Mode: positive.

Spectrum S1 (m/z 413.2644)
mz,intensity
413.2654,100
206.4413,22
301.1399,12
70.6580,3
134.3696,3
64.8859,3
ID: Tentative composition C24H38NaO4+. This scan alone may not settle the call. Eluted at 8.1 min.

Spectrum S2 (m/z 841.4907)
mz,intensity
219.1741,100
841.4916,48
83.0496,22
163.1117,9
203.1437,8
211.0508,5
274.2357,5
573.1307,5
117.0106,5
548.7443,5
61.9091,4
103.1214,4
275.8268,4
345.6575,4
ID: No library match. No formula scored well. Fragments with one fitting formula: 163.1117 C11H15O+, 83.0496 C5H7O+. Eluted at 7.8 min.

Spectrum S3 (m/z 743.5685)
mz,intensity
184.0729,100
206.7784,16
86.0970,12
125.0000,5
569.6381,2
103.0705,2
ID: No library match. Formula candidates: C41H80N2O7P+ (score 0.22, explains 65%). Fragments with one fitting formula: 86.0970 C5H12N+. Eluted at 8.0 min.

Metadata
Species: Homo sapiens
MS platform: Q-Exactive HF
Study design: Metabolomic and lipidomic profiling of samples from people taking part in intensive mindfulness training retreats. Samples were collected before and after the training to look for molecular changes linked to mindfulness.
Time: before training
Treatment: before mindfulness training (control)
Study: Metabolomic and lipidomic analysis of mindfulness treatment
Tags: Metabolomics, lipidomics, LC-MS, mindfulness meditation
